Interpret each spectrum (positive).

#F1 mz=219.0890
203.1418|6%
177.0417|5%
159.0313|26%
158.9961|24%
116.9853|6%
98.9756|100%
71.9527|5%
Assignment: Reads as metal adduct ion. Confidence 0.71. Retention time: 203 s.

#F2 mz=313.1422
313.1431|60% (precursor)
295.2353|10%
277.2124|10%
239.0694|37% (C15H11O3+)
205.0938|15%
205.0811|28%
183.1443|8%
151.1049|9%
149.1344|7%
149.0222|87%
97.1022|6%
91.0537|100% (C7H7+)
65.0428|6%
Assignment: [M+H]+ of C19H20O4; probably Benzyl butyl phthalate, CCCCOC(=O)c1ccccc1C(=O)OCc1ccccc1 or a near isomer. Likely class: Benzene and substituted derivatives. A better scan would help confirm this. Confidence 0.83. Retention time: 211 s.
Ranked candidates for C19H20O4 [M+H]+: Benzyl butyl phthalate, CCCCOC(=O)c1ccccc1C(=O)OCc1ccccc1 (0.83); other (0.17)

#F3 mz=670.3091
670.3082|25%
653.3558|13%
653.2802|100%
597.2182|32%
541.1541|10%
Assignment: No confident match or formula. Retention time: 225 s.

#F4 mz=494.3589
494.3593|100% (precursor)
476.3481|13% (C25H51NO5P+)
434.2932|9%
420.3206|3%
374.2716|4%
340.3567|13% (C22H46NO+)
322.3466|29% (C22H44N+)
Assignment: Likely the lipid LPE O-20:1 (C25H52NO6P, [M+H]+). Confidence 0.89. Retention time: 232 s.

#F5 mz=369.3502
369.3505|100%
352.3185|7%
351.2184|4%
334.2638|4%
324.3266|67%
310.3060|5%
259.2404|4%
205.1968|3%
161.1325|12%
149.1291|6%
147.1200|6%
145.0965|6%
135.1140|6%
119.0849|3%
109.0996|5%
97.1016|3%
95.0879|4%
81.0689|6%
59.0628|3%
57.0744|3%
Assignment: Ion formula probably C27H45+. Retention time: 229 s.

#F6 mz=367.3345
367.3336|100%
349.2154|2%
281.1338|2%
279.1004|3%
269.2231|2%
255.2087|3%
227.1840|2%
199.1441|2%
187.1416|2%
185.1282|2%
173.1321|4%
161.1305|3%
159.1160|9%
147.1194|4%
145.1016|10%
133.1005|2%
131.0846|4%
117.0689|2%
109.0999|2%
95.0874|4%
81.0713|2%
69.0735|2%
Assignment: The ion is C27H43+. Retention time: 221 s.

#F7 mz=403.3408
403.3445|46% (precursor)
386.3358|6%
385.3306|100% (C23H45O4+)
Assignment: Tentatively [3-hydroxy-2,2-bis(hydroxymethyl)propyl] octadecanoate, CCCCCCCCCCCCCCCCCC(=O)OCC(CO)(CO)CO or a related isomer (C23H46O5, [M+H]+). Likely class: Fatty Acyls. Confidence 0.51. Retention time: 206 s.
Ranked candidates for C23H46O5 [M+H]+: [3-hydroxy-2,2-bis(hydroxymethyl)propyl] octadecanoate, CCCCCCCCCCCCCCCCCC(=O)OCC(CO)(CO)CO (0.22); CC(CCC(C(=O)OCC(CO)(CO)CO)C(C)CC(C)(C)C)CC(C)(C)C (0.06); other (0.72)

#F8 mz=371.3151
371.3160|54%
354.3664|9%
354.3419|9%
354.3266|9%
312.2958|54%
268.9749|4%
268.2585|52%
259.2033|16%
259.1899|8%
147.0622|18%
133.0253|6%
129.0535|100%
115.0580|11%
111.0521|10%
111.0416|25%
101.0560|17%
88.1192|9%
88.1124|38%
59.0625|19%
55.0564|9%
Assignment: The ion is C22H43O4+. A better scan would help confirm this. Retention time: 211 s.

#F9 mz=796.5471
796.5494|100% (precursor)
778.5355|70% (C44H77NO8P+)
184.0728|20% (C5H15NO4P+)
Assignment: Ion C44H79NO9P+, likely [M+H]+ of C44H78NO9P; structure open. A better scan would help confirm this. Confidence 0.70. Retention time: 217 s.

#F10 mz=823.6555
823.6553|100% (precursor)
805.5496|10%
441.3339|11%
423.3230|96% (C27H44NaO2+)
Assignment: Ion formula probably C54H88NaO4+. Confidence 0.81. Retention time: 227 s.

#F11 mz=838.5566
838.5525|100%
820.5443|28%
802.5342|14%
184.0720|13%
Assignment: Mass differences fit H2O to 820.5443, 2 H2O to 802.5342. Retention time: 218 s.

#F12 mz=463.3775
463.3759|100% (precursor)
446.1317|4%
445.3652|63% (C29H49O3+)
445.3429|3%
427.3620|14%
417.3751|23% (C28H49O2+)
409.3572|5%
403.3767|3%
403.3570|13% (C27H47O2+)
399.3515|8%
385.3405|6%
342.0403|3%
333.2361|3%
305.2160|6%
177.0881|18%
151.0732|7%
139.0763|4% (C8H11O2+)
137.0602|6% (C8H9O2+)
85.0321|5%
Assignment: Ion formula probably C29H51O4+. A better scan would help confirm this. Confidence 0.70. Retention time: 209 s.

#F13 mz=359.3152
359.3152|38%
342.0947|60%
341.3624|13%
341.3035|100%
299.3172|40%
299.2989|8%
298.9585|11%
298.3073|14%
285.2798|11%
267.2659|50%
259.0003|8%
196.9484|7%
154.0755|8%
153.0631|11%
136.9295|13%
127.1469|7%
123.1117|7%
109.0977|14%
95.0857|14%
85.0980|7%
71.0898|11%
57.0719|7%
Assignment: The ion is C21H43O4+. A better scan would help confirm this. Retention time: 223 s.

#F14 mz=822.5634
822.5616|79% (precursor)
804.5508|100% (C46H79NO8P+)
786.5300|4%
184.0723|22% (C5H15NO4P+)
Assignment: Likely the lipid PC 38:6;O (C46H80NO9P, [M+H]+). Confidence 0.82. Retention time: 215 s.

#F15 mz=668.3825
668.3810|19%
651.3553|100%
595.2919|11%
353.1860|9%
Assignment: Formula candidates: C29H59NNaO14+ (88% of fragment height). Mass differences fit NH3 to 651.3553. Retention time: 227 s.

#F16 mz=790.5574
790.5562|100% (precursor)
772.5451|12% (C42H79NO9P+)
754.5372|1% (C42H77NO8P+)
690.4694|3% (C36H69NO9P+)
650.4373|1% (C33H65NO9P+)
184.0728|17% (C5H15NO4P+)
Assignment: Ion formula probably C42H81NO10P+. Likely class: Glycerophospholipids. Confidence 0.90. Retention time: 220 s.

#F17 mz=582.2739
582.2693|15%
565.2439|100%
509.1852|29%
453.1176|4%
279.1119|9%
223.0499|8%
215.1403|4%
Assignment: Ion formula probably C29H46NO7P2+. Retention time: 212 s.

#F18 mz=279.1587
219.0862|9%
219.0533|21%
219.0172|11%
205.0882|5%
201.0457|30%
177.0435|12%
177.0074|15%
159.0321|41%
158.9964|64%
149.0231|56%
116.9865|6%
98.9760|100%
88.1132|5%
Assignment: Likely calcium adduct ion: CaC10H27N2O4+. Confidence 0.73. Retention time: 211 s.

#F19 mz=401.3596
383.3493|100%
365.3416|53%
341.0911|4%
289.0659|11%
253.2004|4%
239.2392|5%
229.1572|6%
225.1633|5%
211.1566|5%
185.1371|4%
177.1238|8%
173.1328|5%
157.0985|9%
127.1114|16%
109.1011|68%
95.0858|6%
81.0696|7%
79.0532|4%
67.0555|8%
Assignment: Mass differences fit H2O to 383.3493. By mass alone: 109.1011 C8H13+, 95.0858 C7H11+, 81.0696 C6H9+. Retention time: 221 s.

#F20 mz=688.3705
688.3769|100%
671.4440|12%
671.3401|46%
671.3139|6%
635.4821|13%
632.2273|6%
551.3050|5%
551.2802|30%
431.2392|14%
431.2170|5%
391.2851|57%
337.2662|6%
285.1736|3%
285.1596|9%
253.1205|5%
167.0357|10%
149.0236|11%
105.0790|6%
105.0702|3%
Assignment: Formula candidates: C40H51FN3O6+ (81% of fragment height). By mass alone: 105.0702 C8H9+. Retention time: 225 s.

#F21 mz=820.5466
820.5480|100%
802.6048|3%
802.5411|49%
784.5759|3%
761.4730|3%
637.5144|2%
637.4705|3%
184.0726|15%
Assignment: Ion formula probably C44H80NNaO9P+. This ion alone may not settle the call. Retention time: 214 s.

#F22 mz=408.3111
391.2839|47% (C24H39O4+)
279.1570|11%
261.1452|4%
167.0330|16% (C8H7O4+)
149.0227|100% (C8H5O3+)
Assignment: Ion C24H42NO4+, likely [M+NH4]+ of C24H38O4; structure open. Likely class: Benzene and substituted derivatives. Confidence 0.87. Retention time: 224 s.
Ranked candidates for C24H38O4 [M+NH4]+: Bis(2-ethylhexyl) terephthalate, CCCCC(CC)COC(=O)c1ccc(C(=O)OCC(CC)CCCC)cc1 (0.30); bis(2-ethylhexyl) benzene-1,3-dicarboxylate, CCCCC(CC)COC(=O)c1cccc(C(=O)OCC(CC)CCCC)c1 (0.09); dioctyl benzene-1,4-dicarboxylate, CCCCCCCCOC(=O)c1ccc(C(=O)OCCCCCCCC)cc1 (0.06); bis(6-methylheptyl) benzene-1,3-dicarboxylate, CC(C)CCCCCOC(=O)c1cccc(C(=O)OCCCCCC(C)C)c1 (0.04); dioctyl benzene-1,3-dicarboxylate, CCCCCCCCOC(=O)c1cccc(C(=O)OCCCCCCCC)c1 (0.04); other (0.47)

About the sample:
Species: Rattus norvegicus
Time: 52 weeks of diet
Genotype: high capacity runner
Feeding state: Fed
Treatment: caloric restriction 40%
Material: plasma
Method: reversed phase LC-QTOF
Study: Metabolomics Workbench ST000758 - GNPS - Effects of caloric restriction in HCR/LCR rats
